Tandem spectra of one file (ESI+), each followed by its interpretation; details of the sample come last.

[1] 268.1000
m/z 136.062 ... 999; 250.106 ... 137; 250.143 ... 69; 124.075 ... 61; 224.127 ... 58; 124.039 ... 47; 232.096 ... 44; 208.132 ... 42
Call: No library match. No confident formula. Low-mass fragments fit 124.075 C7H10NO+. RT 0.9 min.

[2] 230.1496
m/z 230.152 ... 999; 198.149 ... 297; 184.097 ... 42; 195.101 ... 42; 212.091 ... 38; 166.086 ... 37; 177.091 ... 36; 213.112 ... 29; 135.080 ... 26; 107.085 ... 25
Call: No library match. No confident formula. Low-mass fragments fit 135.080 C9H11O+, 107.085 C8H11+. RT 2.8 min.

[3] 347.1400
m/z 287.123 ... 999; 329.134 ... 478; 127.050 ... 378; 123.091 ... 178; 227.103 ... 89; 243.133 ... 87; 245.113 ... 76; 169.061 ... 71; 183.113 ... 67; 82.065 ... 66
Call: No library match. No confident formula. Low-mass fragments fit 169.061 C7H9N2O3+, 127.050 C5H7N2O2+, 123.091 C7H11N2+, 82.065 C5H8N+. RT 3.5 min.

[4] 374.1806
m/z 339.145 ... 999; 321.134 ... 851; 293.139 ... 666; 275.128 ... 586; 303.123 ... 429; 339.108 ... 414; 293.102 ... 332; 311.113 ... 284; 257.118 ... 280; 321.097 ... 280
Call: Ion C17H28NO8+, likely [M+NH4]+ of C17H24O8; structure open. Estimated probability 0.96. RT 4.4 min.
Assigned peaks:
275.128 C16H19O4+
293.102 C15H17O6+
303.123 C17H19O5+
311.113 C15H19O7+

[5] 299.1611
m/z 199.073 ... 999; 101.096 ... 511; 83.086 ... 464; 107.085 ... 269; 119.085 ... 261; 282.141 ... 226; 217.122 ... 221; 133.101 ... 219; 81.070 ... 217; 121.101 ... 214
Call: Tentatively Bis(2-butoxyethyl) hydrogen phosphate, CCCCOCCOP(=O)(O)OCCOCCCC (C12H27O6P, [M+H]+). Estimated probability 0.59. RT 6.1 min.
Assigned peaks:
81.070 C6H9+
83.086 C6H11+
101.096 C6H13O+
107.085 C8H11+
119.085 C9H11+
121.101 C9H13+
133.101 C10H13+
199.073 C6H16O5P+
Chance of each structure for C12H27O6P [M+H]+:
Bis(2-butoxyethyl) hydrogen phosphate, CCCCOCCOP(=O)(O)OCCOCCCC, p=59%
none of these, p=41%

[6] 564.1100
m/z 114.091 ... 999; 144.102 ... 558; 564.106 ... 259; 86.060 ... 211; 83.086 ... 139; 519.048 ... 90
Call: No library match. No confident formula. Low-mass fragments fit 144.102 C7H14NO2+, 114.091 C6H12NO+, 86.060 C4H8NO+, 83.086 C6H11+. RT 6.4 min.

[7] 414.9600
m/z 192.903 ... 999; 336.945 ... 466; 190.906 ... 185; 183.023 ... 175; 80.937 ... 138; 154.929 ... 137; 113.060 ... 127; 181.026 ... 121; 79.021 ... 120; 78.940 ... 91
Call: Reads as inorganic or metal-containing ion. Estimated probability 0.80. RT 6.9 min.

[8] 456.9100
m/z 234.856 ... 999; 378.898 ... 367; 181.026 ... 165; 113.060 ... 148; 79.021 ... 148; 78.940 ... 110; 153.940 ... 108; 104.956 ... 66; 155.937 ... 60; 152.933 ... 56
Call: Reads as inorganic or metal-containing ion. Estimated probability 0.80. RT 7.0 min.

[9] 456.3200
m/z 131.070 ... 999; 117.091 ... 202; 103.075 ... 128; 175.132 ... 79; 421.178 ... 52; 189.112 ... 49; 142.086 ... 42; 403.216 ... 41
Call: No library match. Ranked ion formulas (unconfirmed): C27H42N3O3+, score 0.41. Low-mass fragments fit 131.070 C6H11O3+, 117.091 C6H13O2+, 103.075 C5H11O2+. RT 7.1 min.

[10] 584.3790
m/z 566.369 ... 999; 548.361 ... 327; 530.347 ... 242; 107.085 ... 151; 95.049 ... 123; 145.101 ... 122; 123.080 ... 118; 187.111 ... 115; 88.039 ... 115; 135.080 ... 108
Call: Ion C31H54NO9+, likely [M+H]+ of C31H53NO9; structure open. Estimated probability 0.70. RT 7.3 min.
Assigned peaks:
88.039 C3H6NO2+
95.049 C6H7O+
107.085 C8H11+
123.080 C8H11O+
135.080 C9H11O+
145.101 C11H13+
187.111 C13H15O+
530.347 C31H48NO6+
566.369 C31H52NO8+

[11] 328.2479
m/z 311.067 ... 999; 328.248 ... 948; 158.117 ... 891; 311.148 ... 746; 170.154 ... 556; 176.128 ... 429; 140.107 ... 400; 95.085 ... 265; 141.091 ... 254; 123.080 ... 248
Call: Ion C18H34NO4+, likely [M+H]+ of C18H33NO4; structure open. This scan alone may not settle the call. Estimated probability 0.81. RT 8.0 min.
Assigned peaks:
95.085 C7H11+
123.080 C8H11O+
140.107 C8H14NO+
141.091 C8H13O2+
158.117 C8H16NO2+
170.154 C10H20NO+
176.128 C8H18NO3+
328.248 C18H34NO4+ (precursor)

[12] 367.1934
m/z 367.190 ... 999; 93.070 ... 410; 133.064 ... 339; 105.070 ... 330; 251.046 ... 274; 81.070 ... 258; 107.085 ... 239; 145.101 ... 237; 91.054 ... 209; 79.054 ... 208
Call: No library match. Ranked ion formulas (unconfirmed): C20H31O4S+, score 0.73. Under C20H31O4S+: peaks explained: 145.101 C11H13+, 133.064 C9H9O+, 107.085 C8H11+, 105.070 C8H9+, 93.070 C7H9+, 91.054 C7H7+, 81.070 C6H9+, 79.054 C6H7+. RT 9.0 min.

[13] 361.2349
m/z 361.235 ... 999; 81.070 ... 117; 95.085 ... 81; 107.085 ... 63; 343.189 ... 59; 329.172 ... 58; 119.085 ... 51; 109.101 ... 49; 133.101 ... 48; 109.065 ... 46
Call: Best ion formula, uncertain: C20H34NaO4+. Estimated probability 0.85. RT 9.0 min.
Assigned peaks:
81.070 C6H9+
95.085 C7H11+
107.085 C8H11+
109.065 C7H9O+
109.101 C8H13+
119.085 C9H11+
133.101 C10H13+
361.235 C20H34NaO4+ (precursor)

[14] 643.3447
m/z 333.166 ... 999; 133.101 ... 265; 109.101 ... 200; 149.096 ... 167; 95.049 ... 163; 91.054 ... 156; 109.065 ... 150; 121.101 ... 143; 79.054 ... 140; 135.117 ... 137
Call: Best ion formula, uncertain: C34H52NaO10+. This scan alone may not settle the call. Estimated probability 0.74. RT 9.2 min.
Assigned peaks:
79.054 C6H7+
91.054 C7H7+
95.049 C6H7O+
109.065 C7H9O+
109.101 C8H13+
121.101 C9H13+
133.101 C10H13+
135.117 C10H15+
149.096 C10H13O+
333.166 C17H26NaO5+

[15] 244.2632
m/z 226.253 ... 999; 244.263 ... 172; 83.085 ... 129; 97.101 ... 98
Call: Tentatively the lipid SPB 15:0;O (C15H33NO, [M+H]+). Estimated probability 0.59. RT 9.7 min.
Assigned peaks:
83.085 C6H11+
97.101 C7H13+
226.253 C15H32N+
244.263 C15H34NO+ (precursor)

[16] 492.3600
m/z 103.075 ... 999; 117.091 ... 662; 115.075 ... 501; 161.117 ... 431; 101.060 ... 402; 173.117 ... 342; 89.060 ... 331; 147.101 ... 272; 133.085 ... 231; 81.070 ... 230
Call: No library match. No confident formula. Low-mass fragments fit 173.117 C9H17O3+, 161.117 C8H17O3+, 147.101 C7H15O3+, 133.085 C6H13O3+, 117.091 C6H13O2+, 115.075 C6H11O2+, 103.075 C5H11O2+, 101.060 C5H9O2+, 89.060 C4H9O2+, 81.070 C6H9+. Commonly read as 133.085 (polyethylene glycol unit), 89.060 (polyethylene glycol unit), though other structures fit. RT 9.8 min.

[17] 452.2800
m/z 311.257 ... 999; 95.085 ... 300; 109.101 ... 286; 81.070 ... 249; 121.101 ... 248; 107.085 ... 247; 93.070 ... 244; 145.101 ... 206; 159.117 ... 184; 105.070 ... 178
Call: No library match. Ranked ion formulas (unconfirmed): C28H38NO4+, score 0.52. Under C28H38NO4+: main product ions: 159.117 C12H15+, 145.101 C11H13+, 121.101 C9H13+, 109.101 C8H13+, 107.085 C8H11+, 105.070 C8H9+, 95.085 C7H11+, 93.070 C7H9+, 81.070 C6H9+. RT 9.8 min.

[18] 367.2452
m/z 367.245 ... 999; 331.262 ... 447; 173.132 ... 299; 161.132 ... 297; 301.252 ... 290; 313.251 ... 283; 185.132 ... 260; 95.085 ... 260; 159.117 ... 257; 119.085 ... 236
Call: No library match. No confident formula. Low-mass fragments fit 173.132 C13H17+, 161.132 C12H17+, 159.117 C12H15+, 119.085 C9H11+, 95.085 C7H11+. RT 10.1 min.

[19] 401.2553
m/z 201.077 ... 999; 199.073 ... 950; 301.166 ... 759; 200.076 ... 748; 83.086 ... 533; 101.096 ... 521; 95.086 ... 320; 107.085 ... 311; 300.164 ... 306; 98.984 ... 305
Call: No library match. No confident formula. Low-mass fragments fit 107.085 C8H11+, 101.096 C6H13O+, 95.086 C7H11+, 83.086 C6H11+. RT 10.4 min.

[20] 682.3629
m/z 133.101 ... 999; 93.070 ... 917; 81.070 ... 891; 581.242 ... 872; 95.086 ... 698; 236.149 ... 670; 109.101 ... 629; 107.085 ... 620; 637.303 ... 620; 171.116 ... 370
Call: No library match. Ranked ion formulas (unconfirmed): C31H56NO15+, score 0.67. Under C31H56NO15+: peaks explained: 581.242 C25H41O15+, 236.149 C10H22NO5+, 171.116 C13H15+, 133.101 C10H13+, 109.101 C8H13+, 107.085 C8H11+, 95.086 C7H11+, 93.070 C7H9+, 81.070 C6H9+. RT 11.0 min.

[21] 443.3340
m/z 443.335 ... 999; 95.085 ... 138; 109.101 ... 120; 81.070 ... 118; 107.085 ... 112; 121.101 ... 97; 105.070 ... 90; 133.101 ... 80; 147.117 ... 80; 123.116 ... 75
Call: Ion C23H48NaO6+, likely [M+Na]+ of C23H48O6; structure open. Another ion of the same compound would help confirm this. Estimated probability 0.82. RT 11.0 min.
Assigned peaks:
81.070 C6H9+
95.085 C7H11+
105.070 C8H9+
107.085 C8H11+
109.101 C8H13+
121.101 C9H13+
123.116 C9H15+
133.101 C10H13+
147.117 C11H15+
443.335 C23H48NaO6+ (precursor)

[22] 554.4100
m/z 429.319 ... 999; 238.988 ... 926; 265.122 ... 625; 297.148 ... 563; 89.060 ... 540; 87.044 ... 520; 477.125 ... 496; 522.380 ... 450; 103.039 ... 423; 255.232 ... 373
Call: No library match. No confident formula. Low-mass fragments fit 103.039 C4H7O3+, 89.060 C4H9O2+, 87.044 C4H7O2+. Commonly read as 89.060 (polyethylene glycol unit), though other structures fit. RT 11.1 min.

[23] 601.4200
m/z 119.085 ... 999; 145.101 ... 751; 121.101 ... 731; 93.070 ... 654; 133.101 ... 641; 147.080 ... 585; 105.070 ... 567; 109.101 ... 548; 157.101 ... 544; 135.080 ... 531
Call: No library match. No confident formula. Low-mass fragments fit 157.101 C12H13+, 145.101 C11H13+, 135.080 C9H11O+, 133.101 C10H13+, 121.101 C9H13+, 119.085 C9H11+, 109.101 C8H13+, 105.070 C8H9+, 93.070 C7H9+. RT 11.1 min.

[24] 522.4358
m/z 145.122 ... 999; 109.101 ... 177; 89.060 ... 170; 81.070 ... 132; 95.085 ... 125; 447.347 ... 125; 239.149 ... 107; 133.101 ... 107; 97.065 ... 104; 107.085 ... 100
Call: Best ion formula, uncertain: C28H60NO7+. Another ion of the same compound would help confirm this. Estimated probability 0.71. RT 11.2 min.
Assigned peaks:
81.070 C6H9+
95.085 C7H11+
97.065 C6H9O+
107.085 C8H11+
109.101 C8H13+
133.101 C10H13+
145.122 C8H17O2+
239.149 C10H23O6+

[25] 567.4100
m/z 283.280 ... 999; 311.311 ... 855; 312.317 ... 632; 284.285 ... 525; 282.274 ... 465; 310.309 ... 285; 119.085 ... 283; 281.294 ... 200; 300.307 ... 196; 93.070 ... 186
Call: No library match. No confident formula. Low-mass fragments fit 119.085 C9H11+, 93.070 C7H9+. RT 12.0 min.

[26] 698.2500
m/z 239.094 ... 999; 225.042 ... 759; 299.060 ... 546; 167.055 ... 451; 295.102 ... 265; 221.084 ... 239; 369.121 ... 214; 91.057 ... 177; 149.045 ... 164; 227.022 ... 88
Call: Reads as siloxane background ion. Estimated probability 0.95. RT 12.0 min.

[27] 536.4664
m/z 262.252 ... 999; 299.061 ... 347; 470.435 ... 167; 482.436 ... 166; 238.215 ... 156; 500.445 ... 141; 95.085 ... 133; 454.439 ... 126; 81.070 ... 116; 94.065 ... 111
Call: Likely the lipid Cer 33:3;O3 (C33H61NO4, [M+H]+). Estimated probability 0.90. RT 12.7 min.
Assigned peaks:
81.070 C6H9+
94.065 C6H8N+
95.085 C7H11+
238.215 C15H28NO+
262.252 C18H32N+
454.439 C32H56N+
470.435 C32H56NO+
482.436 C33H56NO+
500.445 C33H58NO2+
